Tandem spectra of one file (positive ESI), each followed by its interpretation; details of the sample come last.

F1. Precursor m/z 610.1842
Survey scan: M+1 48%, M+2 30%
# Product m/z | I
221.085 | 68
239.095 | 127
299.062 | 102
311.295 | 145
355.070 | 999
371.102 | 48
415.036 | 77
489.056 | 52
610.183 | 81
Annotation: Likely siloxane background ion. (p = 0.95). Elutes at 5.6 min. Energy setting: 23.

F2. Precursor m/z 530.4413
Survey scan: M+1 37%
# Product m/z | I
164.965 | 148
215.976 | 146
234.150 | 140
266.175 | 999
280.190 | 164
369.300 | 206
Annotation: Best ion formula, uncertain: C30H60NO6+. (p = 0.73). Elutes at 5.6 min. Energy setting: 23.
Assigned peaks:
- 234.150 = C14H20NO2+
- 266.175 = C15H24NO3+
- 280.190 = C16H26NO3+
- 369.300 = C22H41O4+

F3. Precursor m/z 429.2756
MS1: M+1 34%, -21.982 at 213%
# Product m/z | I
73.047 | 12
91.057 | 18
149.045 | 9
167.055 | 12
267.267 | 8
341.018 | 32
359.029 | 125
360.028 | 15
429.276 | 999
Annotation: Likely siloxane background ion. (p = 0.95). Elutes at 5.6 min. Energy setting: 23.

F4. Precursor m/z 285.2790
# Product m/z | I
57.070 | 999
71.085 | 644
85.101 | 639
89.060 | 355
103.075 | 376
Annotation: C18H37O2+; most likely C18H36O2 as [M+H]+. No structure assigned. Likely class: Fatty Acyls. (p = 0.98) The spectrum may be mixed. Elutes at 5.7 min. Energy setting: 23.
Assigned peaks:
- 57.070 = C4H9+
- 71.085 = C5H11+
- 85.101 = C6H13+
- 103.075 = C5H11O2+
Ranked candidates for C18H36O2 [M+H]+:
- stearic acid, CCCCCCCCCCCCCCCCCC(=O)O 0.16
- other 0.84

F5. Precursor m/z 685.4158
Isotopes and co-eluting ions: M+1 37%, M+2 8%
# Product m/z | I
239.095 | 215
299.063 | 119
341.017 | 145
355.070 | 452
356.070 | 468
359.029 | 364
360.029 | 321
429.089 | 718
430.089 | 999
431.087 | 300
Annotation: Likely siloxane background ion. (p = 0.95). Elutes at 5.7 min. Energy setting: 23.

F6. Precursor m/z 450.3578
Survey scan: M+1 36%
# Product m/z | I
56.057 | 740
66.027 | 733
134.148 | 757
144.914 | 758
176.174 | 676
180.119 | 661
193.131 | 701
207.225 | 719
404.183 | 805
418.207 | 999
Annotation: Best ion formula, uncertain: C27H48NO4+. This scan alone may not settle the call. Elutes at 5.7 min. Energy setting: 23.

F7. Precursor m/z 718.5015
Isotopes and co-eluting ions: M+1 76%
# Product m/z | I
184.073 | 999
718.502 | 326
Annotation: Best ion formula, uncertain: C38H73NO9P+. (p = 0.72). Elutes at 5.7 min. Energy setting: 23.
Assigned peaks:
- 184.073 = C5H15NO4P+
- 718.502 = C38H73NO9P+ (precursor)

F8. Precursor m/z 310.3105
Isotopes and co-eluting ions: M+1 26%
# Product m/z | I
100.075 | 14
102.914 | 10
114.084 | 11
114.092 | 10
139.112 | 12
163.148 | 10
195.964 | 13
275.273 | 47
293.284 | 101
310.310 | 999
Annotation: Likely the lipid FA 20:1 amide (C20H39NO, [M+H]+). (p = 0.74). Elutes at 5.7 min. Energy setting: 23.
Assigned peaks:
- 100.075 = C5H10NO+
- 114.092 = C6H12NO+
- 139.112 = C9H15O+
- 163.148 = C12H19+
- 275.273 = C20H35+
- 293.284 = C20H37O+
- 310.310 = C20H40NO+ (precursor)

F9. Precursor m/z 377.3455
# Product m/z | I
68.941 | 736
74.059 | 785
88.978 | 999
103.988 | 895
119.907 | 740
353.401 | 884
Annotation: Best ion formula, uncertain: C21H46NO4+. The selected precursor is its M+1 isotope peak. The spectrum may be mixed. Elutes at 5.7 min. Energy setting: 23.

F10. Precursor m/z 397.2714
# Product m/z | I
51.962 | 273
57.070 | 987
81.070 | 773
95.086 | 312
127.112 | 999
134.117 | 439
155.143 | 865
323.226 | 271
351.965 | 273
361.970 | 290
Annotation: Best ion formula, uncertain: C21H42KO4+. This ion alone may not settle the call. (p = 0.60) The spectrum may be mixed. Elutes at 5.7 min. Energy setting: 23.
Assigned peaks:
- 57.070 = C4H9+
- 81.070 = C6H9+
- 95.086 = C7H11+
- 127.112 = C8H15O+
- 155.143 = C10H19O+

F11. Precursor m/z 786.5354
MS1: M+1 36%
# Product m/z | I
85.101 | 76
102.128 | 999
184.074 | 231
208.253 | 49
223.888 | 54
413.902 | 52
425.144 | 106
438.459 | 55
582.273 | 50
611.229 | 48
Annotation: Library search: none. No formula scored well. Elutes at 5.7 min. Energy setting: 23.

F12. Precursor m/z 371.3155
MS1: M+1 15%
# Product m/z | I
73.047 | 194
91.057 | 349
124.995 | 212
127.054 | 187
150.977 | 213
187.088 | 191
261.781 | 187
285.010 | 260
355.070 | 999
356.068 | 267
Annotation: Likely siloxane background ion. This scan alone may not settle the call. (p = 0.93). Elutes at 5.7 min. Energy setting: 23.

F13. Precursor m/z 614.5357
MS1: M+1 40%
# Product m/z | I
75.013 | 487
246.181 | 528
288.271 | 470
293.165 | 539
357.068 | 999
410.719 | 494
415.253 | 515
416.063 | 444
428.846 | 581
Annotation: Best ion formula, uncertain: C36H72NO6+. This scan alone may not settle the call. Some main peaks are unassigned, so the spectrum may be mixed. Elutes at 5.8 min. Energy setting: 23.

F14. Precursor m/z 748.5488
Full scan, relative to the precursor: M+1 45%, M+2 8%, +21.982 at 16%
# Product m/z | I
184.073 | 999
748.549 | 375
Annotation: A weak lead: PC 32:1;O, C40H78NO9P, [M+H]+. (p = 0.80). Elutes at 5.8 min. Energy setting: 23.
Assigned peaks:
- 184.073 = C5H15NO4P+
- 748.549 = C40H79NO9P+ (precursor)

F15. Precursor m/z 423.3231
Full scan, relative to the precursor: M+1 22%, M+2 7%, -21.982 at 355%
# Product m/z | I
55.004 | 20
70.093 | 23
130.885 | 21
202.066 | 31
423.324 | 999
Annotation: Best ion formula, uncertain: C27H44NaO2+. This ion alone may not settle the call. Elutes at 5.8 min. Energy setting: 23.

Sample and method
Sample origin: Homo sapiens
Acquired on: Thermo Orbitrap Exploris 240
Strain: HFF-hTERT fibroblasts
Material: cultured fibroblast cells
Time: 72 hours post infection
Treatment: mock infection
Sample metadata: infection status: Uninfected
Title: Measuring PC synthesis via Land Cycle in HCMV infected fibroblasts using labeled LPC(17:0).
